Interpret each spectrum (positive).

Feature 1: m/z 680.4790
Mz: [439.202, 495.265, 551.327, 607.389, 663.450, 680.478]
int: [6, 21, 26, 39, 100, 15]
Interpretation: Tentatively Tris(2,4-di-tert-butylphenyl)phosphate, CC(C)(C)c1ccc(OP(=O)(Oc2ccc(C(C)(C)C)cc2C(C)(C)C)Oc2ccc(C(C)(C)C)cc2C(C)(C)C)c(C(C)(C)C)c1 (C42H63O4P, [M+NH4]+). Likely class: Organic phosphoric acids and derivatives. Observed at 466 s.
Peak formulas, by exact mass: 680.478 = C42H67NO4P+ precursor; 663.450 = C42H64O4P+ (NH3 lost); 607.389 = C38H56O4P+ (C4H11N lost); 551.327 = C34H48O4P+; 495.265 = C30H40O4P+; 439.202 = C26H32O4P+
Candidates for C42H63O4P [M+NH4]+, with the chance of each: Tris(2,4-di-tert-butylphenyl)phosphate, CC(C)(C)c1ccc(OP(=O)(Oc2ccc(C(C)(C)C)cc2C(C)(C)C)Oc2ccc(C(C)(C)C)cc2C(C)(C)C)c(C(C)(C)C)c1, p=0.61; tris(3,5-ditert-butylphenyl) phosphate, CC(C)(C)c1cc(OP(=O)(Oc2cc(C(C)(C)C)cc(C(C)(C)C)c2)Oc2cc(C(C)(C)C)cc(C(C)(C)C)c2)cc(C(C)(C)C)c1, p=0.04; something else, p=0.35

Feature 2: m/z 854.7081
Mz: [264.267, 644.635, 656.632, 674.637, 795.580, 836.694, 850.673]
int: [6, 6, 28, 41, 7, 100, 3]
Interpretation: Tentatively the lipid HexCer 44:2;O3 (C50H95NO9, [M+H]+). Observed at 495 s.
Peak formulas, by exact mass: 836.694 = C50H94NO8+ (H2O lost); 674.637 = C48H82O+•; 656.632 = C44H82NO2+; 644.635 = C43H82NO2+; 264.267 = C18H34N+

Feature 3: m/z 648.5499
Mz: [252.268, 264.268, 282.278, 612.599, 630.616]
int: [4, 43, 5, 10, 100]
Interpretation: Ion formula probably C40H74NO5+. Much of the strong signal is not assigned to this ion. Observed at 470 s.

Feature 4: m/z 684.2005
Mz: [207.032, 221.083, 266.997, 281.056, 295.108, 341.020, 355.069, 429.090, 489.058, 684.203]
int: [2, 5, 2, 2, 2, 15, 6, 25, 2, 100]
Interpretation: Reads as siloxane background ion. Observed at 484 s.

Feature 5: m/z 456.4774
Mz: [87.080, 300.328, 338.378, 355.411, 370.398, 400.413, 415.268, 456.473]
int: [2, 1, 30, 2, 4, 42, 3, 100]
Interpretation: Candidate ion formulas, none certain: C29H62NO2+, score 0.61. If right, neutral C29H61NO2, [M+H]+. Under C29H62NO2+: peaks explained: 400.413 C25H54NO2+, 338.378 C23H48N+. Observed at 519 s.

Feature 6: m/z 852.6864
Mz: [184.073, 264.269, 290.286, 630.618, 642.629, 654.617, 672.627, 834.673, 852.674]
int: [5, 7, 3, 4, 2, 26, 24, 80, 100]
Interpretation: Ion formula C50H94NO9+; adduct and structure open. Observed at 472 s.

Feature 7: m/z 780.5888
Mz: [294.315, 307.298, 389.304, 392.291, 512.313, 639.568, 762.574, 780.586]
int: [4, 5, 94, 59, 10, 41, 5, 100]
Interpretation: Tentatively the lipid PE O-40:5 (C45H82NO7P, [M+H]+). Observed at 459 s.
Peak formulas, by exact mass: 780.586 = C45H83NO7P+ precursor; 762.574 = C45H81NO6P+ (H2O lost); 639.568 = C43H75O3+; 512.313 = C27H47NO6P+; 389.304 = C25H41O3+; 307.298 = C21H39O+; 294.315 = C20H40N+

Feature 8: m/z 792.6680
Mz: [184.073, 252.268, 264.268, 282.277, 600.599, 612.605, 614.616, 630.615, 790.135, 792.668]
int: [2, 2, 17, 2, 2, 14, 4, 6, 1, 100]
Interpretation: Tentatively the lipid HexCer 42:2;O2 (C48H91NO8, [M+H-H2O]+). Observed at 474 s.
Peak formulas, by exact mass: 792.668 = C48H90NO7+ precursor; 630.615 = C42H80NO2+; 612.605 = C42H78NO+; 282.277 = C18H36NO+; 264.268 = C18H34N+; 252.268 = C17H34N+

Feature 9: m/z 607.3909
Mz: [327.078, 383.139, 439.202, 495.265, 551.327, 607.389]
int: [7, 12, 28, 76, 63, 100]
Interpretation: Ion C38H56O4P+, likely [M+H]+ of C38H55O4P; structure open. Observed at 455 s.
Peak formulas, by exact mass: 607.389 = C38H56O4P+ precursor; 551.327 = C34H48O4P+ (C4H8 lost); 495.265 = C30H40O4P+; 439.202 = C26H32O4P+; 383.139 = C22H24O4P+
Candidates for C38H55O4P [M+H]+, with the chance of each: CC(C)(C)c1ccc(OP(=O)(Oc2ccc(C(C)(C)C)cc2C(C)(C)C)Oc2ccc(C(C)(C)C)cc2C(C)(C)C)cc1 (in silico), p=0.16; (2-tert-butylphenyl) bis(2,4-ditert-butylphenyl) phosphate, CC(C)(C)c1ccc(OP(=O)(Oc2ccccc2C(C)(C)C)Oc2ccc(C(C)(C)C)cc2C(C)(C)C)c(C(C)(C)C)c1, p=0.04; something else, p=0.80

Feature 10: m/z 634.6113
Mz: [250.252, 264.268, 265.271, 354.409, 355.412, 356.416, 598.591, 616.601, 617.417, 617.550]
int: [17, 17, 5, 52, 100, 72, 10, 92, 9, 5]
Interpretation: Ion formula C41H80NO3+; adduct and structure open. Likely class: Sphingolipids. Observed at 497 s.
Peak formulas, by exact mass: 616.601 = C41H78NO2+ (H2O lost); 598.591 = C41H76NO+ (2 H2O lost); 354.409 = C24H52N+; 264.268 = C18H34N+; 250.252 = C17H32N+

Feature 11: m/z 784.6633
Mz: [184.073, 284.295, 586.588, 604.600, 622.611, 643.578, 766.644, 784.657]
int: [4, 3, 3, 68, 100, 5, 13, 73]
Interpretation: Losses from the precursor: C6H10O5 to 622.611, C6H12O6 to 604.600. Observed at 456 s.

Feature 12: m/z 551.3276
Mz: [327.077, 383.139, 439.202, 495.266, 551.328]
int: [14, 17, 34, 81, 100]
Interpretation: Ion C34H48O4P+, likely [M+H]+ of C34H47O4P; structure open. Observed at 458 s.
Peak formulas, by exact mass: 551.328 = C34H48O4P+ precursor; 495.266 = C30H40O4P+ (C4H8 lost); 439.202 = C26H32O4P+; 383.139 = C22H24O4P+; 327.077 = C18H16O4P+
Candidates for C34H47O4P [M+H]+, with the chance of each: bis(2,4-ditert-butylphenyl) phenyl phosphate, CC(C)(C)c1ccc(OP(=O)(Oc2ccccc2)Oc2ccc(C(C)(C)C)cc2C(C)(C)C)c(C(C)(C)C)c1, p=0.28; CC(C)(C)c1ccc(OP(=O)(Oc2ccc(C(C)(C)C)cc2)Oc2ccc(C(C)(C)C)cc2C(C)(C)C)cc1 (in silico), p=0.03; something else, p=0.69

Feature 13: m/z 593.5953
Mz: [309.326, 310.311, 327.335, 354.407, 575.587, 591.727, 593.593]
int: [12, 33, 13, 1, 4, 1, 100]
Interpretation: Likely CCCCCCCCCCCCCCCCCC(=O)NCCNC(=O)CCCCCCCCCCCCCCCCC or a close isomer (C38H76N2O2, [M+H]+). Likely class: Fatty Acyls. Observed at 491 s.
Peak formulas, by exact mass: 593.593 = C38H77N2O2+ precursor; 575.587 = C38H75N2O+ (H2O lost); 327.335 = C20H43N2O+; 310.311 = C20H40NO+; 309.326 = C20H41N2+
Candidates for C38H76N2O2 [M+H]+, with the chance of each: CCCCCCCCCCCCCCCCCC(=O)NCCNC(=O)CCCCCCCCCCCCCCCCC, p=0.74; something else, p=0.26

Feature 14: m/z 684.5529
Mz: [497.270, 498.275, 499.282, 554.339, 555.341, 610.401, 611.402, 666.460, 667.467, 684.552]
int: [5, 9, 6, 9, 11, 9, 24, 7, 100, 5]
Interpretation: Ion formula probably C43H74NO5+. Much of the strong signal is not assigned to this ion. Observed at 454 s.

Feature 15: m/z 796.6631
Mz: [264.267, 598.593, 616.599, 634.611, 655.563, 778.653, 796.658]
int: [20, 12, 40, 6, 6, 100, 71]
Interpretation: Losses from the precursor: H2O to 778.653, C6H12O6 to 616.599. Observed at 459 s.

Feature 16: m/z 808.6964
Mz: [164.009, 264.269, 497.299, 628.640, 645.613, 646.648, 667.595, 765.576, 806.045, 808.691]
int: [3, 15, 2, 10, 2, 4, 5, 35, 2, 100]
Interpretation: Ion formula probably C49H94NO7+. Observed at 518 s.

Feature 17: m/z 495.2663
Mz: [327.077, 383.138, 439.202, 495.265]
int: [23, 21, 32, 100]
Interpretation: Tentatively tris(4-tert-butylphenyl) phosphate, CC(C)(C)c1ccc(OP(=O)(Oc2ccc(C(C)(C)C)cc2)Oc2ccc(C(C)(C)C)cc2)cc1 (C30H39O4P, [M+H]+). Likely class: Organic phosphoric acids and derivatives. Observed at 457 s.
Peak formulas, by exact mass: 495.265 = C30H40O4P+ precursor; 439.202 = C26H32O4P+ (C4H8 lost); 383.138 = C22H24O4P+; 327.077 = C18H16O4P+
Candidates for C30H39O4P [M+H]+, with the chance of each: tris(4-tert-butylphenyl) phosphate, CC(C)(C)c1ccc(OP(=O)(Oc2ccc(C(C)(C)C)cc2)Oc2ccc(C(C)(C)C)cc2)cc1, p=0.52; Tris(tert-butylphenyl) phosphate, CC(C)(C)c1ccccc1OP(=O)(Oc1ccccc1C(C)(C)C)Oc1ccccc1C(C)(C)C, p=0.09; tris[4-(2-methylpropyl)phenyl] phosphate, CC(C)Cc1ccc(OP(=O)(Oc2ccc(CC(C)C)cc2)Oc2ccc(CC(C)C)cc2)cc1, p=0.06; something else, p=0.33

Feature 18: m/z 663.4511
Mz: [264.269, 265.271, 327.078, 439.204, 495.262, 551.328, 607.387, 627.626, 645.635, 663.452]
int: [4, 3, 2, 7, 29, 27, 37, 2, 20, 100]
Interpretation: Likely Tris(2,4-di-tert-butylphenyl)phosphate, CC(C)(C)c1ccc(OP(=O)(Oc2ccc(C(C)(C)C)cc2C(C)(C)C)Oc2ccc(C(C)(C)C)cc2C(C)(C)C)c(C(C)(C)C)c1 or a close isomer (C42H63O4P, [M+H]+). Likely class: Organic phosphoric acids and derivatives. Observed at 520 s.
Peak formulas, by exact mass: 663.452 = C42H64O4P+ precursor; 607.387 = C38H56O4P+ (C4H8 lost); 551.328 = C34H48O4P+; 495.262 = C30H40O4P+; 439.204 = C26H32O4P+
Candidates for C42H63O4P [M+H]+, with the chance of each: Tris(2,4-di-tert-butylphenyl)phosphate, CC(C)(C)c1ccc(OP(=O)(Oc2ccc(C(C)(C)C)cc2C(C)(C)C)Oc2ccc(C(C)(C)C)cc2C(C)(C)C)c(C(C)(C)C)c1, p=0.42; tris(3,5-ditert-butylphenyl) phosphate, CC(C)(C)c1cc(OP(=O)(Oc2cc(C(C)(C)C)cc(C(C)(C)C)c2)Oc2cc(C(C)(C)C)cc(C(C)(C)C)c2)cc(C(C)(C)C)c1, p=0.06; tris(2,5-ditert-butylphenyl) phosphate, CC(C)(C)c1ccc(C(C)(C)C)c(OP(=O)(Oc2cc(C(C)(C)C)ccc2C(C)(C)C)Oc2cc(C(C)(C)C)ccc2C(C)(C)C)c1, p=0.04; tris(3,4-ditert-butylphenyl) phosphate, CC(C)(C)c1ccc(OP(=O)(Oc2ccc(C(C)(C)C)c(C(C)(C)C)c2)Oc2ccc(C(C)(C)C)c(C(C)(C)C)c2)cc1C(C)(C)C, p=0.04; something else, p=0.44

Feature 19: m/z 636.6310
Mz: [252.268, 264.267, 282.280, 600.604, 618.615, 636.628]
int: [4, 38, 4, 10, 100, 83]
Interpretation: Tentatively the lipid Cer 41:1;O2 (C41H81NO3, [M+H]+). Observed at 489 s.
Peak formulas, by exact mass: 636.628 = C41H82NO3+ precursor; 618.615 = C41H80NO2+ (H2O lost); 600.604 = C41H78NO+ (2 H2O lost); 282.280 = C18H36NO+; 264.267 = C18H34N+; 252.268 = C17H34N+

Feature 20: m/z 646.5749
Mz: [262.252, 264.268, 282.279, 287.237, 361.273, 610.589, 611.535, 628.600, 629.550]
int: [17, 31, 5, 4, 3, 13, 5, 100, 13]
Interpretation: Ion formula C41H76NO4+; adduct and structure open. Much of the strong signal is not assigned to this ion. Observed at 486 s.

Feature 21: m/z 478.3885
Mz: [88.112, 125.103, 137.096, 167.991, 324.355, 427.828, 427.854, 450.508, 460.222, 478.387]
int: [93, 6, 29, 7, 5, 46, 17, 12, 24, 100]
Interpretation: Ion formula probably C29H52NO4+. Likely class: Steroids and steroid derivatives. Observed at 491 s.
Peak formulas, by exact mass: 478.387 = C29H52NO4+ precursor; 137.096 = C9H13O+; 88.112 = C5H14N+

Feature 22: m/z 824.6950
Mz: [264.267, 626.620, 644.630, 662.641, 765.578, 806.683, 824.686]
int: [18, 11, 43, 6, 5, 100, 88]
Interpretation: Losses from the precursor: H2O to 806.683, C6H12O6 to 644.630. Observed at 490 s.

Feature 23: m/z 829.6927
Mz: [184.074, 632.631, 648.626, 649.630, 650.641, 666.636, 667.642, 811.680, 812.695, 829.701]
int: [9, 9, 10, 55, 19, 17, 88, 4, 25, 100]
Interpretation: Tentatively the lipid HexCer 42:1;O3 (C48H93NO9, [M+H]+). The selected precursor is its M+1 isotope peak. Observed at 485 s.

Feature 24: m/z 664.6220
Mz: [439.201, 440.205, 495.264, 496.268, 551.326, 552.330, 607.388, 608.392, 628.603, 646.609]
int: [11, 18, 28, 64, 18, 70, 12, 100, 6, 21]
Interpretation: Ion formula probably C42H82NO4+. Much of the strong signal is not assigned to this ion. Observed at 466 s.

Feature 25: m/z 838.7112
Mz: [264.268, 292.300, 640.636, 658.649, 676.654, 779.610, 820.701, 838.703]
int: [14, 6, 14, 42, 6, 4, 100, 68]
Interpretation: Losses from the precursor: H2O to 820.701, C6H12O6 to 658.649. Observed at 499 s.

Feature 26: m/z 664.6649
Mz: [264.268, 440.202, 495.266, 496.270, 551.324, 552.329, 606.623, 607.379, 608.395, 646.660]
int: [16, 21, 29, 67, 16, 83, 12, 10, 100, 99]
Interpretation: Ion formula C43H86NO3+; adduct and structure open. Observed at 517 s.

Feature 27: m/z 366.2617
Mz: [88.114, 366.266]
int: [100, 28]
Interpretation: Ion formula probably C21H36NO4+. This scan alone may not settle the call. Much of the strong signal is not assigned to this ion. Observed at 470 s.

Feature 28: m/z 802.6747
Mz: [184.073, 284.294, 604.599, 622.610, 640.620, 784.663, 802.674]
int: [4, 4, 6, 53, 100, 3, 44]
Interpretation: Probably HexCer 40:0;O3, C46H91NO9, as [M+H]+. Observed at 474 s.
Peak formulas, by exact mass: 802.674 = C46H92NO9+ precursor; 640.620 = C40H82NO4+; 622.610 = C40H80NO3+; 604.599 = C40H78NO2+

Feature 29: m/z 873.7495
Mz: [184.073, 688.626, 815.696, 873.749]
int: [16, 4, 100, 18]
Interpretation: Ion formula probably C50H101N2O9+. This ion alone may not settle the call. Observed at 495 s.
Peak formulas, by exact mass: 873.749 = C50H101N2O9+ precursor; 815.696 = C48H95O9+ (C2H6N2 lost); 184.073 = C9H12O4+•

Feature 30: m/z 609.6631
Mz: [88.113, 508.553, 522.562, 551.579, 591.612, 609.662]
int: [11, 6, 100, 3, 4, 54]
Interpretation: Reads as inorganic or metal-containing ion. Observed at 517 s.

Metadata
Organism or sample type: Mus musculus
Material: dorsal root ganglia
Time: 16 weeks of age
Strain: C57BL/6
Treatment: high-fat diet plus streptozotocin
Project: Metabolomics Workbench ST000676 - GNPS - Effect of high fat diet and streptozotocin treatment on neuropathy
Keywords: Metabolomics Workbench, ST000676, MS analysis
